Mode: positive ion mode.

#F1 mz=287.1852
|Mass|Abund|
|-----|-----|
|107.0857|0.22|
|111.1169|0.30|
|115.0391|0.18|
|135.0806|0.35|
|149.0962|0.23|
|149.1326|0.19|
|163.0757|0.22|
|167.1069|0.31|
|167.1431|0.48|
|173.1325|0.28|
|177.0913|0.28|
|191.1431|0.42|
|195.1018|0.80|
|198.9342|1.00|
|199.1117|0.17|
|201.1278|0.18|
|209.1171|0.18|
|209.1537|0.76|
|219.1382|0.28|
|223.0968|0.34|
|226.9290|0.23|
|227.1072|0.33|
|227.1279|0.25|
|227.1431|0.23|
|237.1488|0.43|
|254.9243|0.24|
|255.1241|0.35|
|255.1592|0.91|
Likely formula C15H26O5 ([M+H]+, ion C15H27O5+). RT = 17.1 min.
Fragment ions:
- 107.0857 C8H11+
- 111.1169 C8H15+
- 115.0391 C5H7O3+
- 135.0806 C9H11O+
- 149.0962 C10H13O+
- 149.1326 C11H17+
- 167.1069 C10H15O2+
- 167.1431 C11H19O+
- 173.1325 C13H17+
- 191.1431 C13H19O+ loss of C2H8O4
- 199.1117 C14H15O+ loss of CH12O4
- 201.1278 C14H17O+ loss of CH10O4
- 209.1171 C12H17O3+ loss of C3H10O2
- 209.1537 C13H21O2+ loss of C2H6O3
- 219.1382 C14H19O2+ loss of CH8O3
- 227.1279 C12H19O4+ loss of C3H8O
- 237.1488 C14H21O3+ loss of CH6O2
- 255.1592 C14H23O4+ loss of CH4O

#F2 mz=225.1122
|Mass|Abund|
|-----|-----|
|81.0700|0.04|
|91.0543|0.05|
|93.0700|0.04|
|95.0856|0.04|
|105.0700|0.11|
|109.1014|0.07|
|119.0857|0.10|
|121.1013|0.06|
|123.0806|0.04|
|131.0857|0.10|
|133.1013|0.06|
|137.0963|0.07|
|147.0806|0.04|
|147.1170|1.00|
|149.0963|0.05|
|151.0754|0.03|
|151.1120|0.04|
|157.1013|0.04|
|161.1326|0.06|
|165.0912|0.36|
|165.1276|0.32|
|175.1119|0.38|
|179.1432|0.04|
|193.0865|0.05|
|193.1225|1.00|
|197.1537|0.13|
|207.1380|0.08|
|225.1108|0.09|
Best ion formula, uncertain: C12H17O4+. May be an in-source fragment. RT = 17.1 min.
Fragment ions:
- 91.0543 C7H7+
- 95.0856 C7H11+
- 105.0700 C8H9+
- 109.1014 C8H13+
- 119.0857 C9H11+
- 121.1013 C9H13+
- 123.0806 C8H11O+
- 131.0857 C10H11+ loss of C2H6O4
- 133.1013 C10H13+ loss of C2H4O4
- 137.0963 C9H13O+ loss of C3H4O3
- 147.1170 C11H15+ loss of CH2O4
- 149.0963 C10H13O+ loss of C2H4O3
- 151.1120 C10H15O+ loss of C2H2O3
- 165.0912 C10H13O2+ loss of C2H4O2
- 193.0865 C11H13O3+ loss of CH4O
- 225.1108 C12H17O4+ (precursor)

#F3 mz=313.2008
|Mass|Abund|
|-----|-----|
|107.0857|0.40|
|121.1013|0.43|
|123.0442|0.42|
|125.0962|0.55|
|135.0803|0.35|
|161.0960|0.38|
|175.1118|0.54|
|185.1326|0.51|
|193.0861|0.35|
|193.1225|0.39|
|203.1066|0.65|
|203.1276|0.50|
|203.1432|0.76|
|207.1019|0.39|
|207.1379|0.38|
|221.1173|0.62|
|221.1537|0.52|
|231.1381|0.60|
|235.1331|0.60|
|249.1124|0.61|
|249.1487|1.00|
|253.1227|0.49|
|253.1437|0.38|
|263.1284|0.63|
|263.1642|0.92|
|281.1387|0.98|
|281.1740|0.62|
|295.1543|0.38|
Likely formula C17H28O5 ([M+H]+, ion C17H29O5+). RT = 17.1 min.
Fragment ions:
- 107.0857 C8H11+
- 121.1013 C9H13+
- 123.0442 C7H7O2+
- 125.0962 C8H13O+
- 135.0803 C9H11O+
- 161.0960 C11H13O+
- 185.1326 C14H17+
- 193.1225 C12H17O2+
- 203.1276 C10H19O4+
- 203.1432 C14H19O+
- 207.1379 C13H19O2+
- 221.1537 C14H21O2+ loss of C3H8O3
- 231.1381 C15H19O2+ loss of C2H10O3
- 235.1331 C14H19O3+ loss of C3H10O2
- 249.1487 C15H21O3+ loss of C2H8O2
- 253.1437 C14H21O4+ loss of C3H8O
- 263.1642 C16H23O3+ loss of CH6O2
- 281.1740 C16H25O4+ loss of CH4O

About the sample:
Source given for the study: environmental samples
Sample metadata: extract: PPL solid-phase extraction; material: algae extract 45% in marine DOM; method: laboratory 24
Title: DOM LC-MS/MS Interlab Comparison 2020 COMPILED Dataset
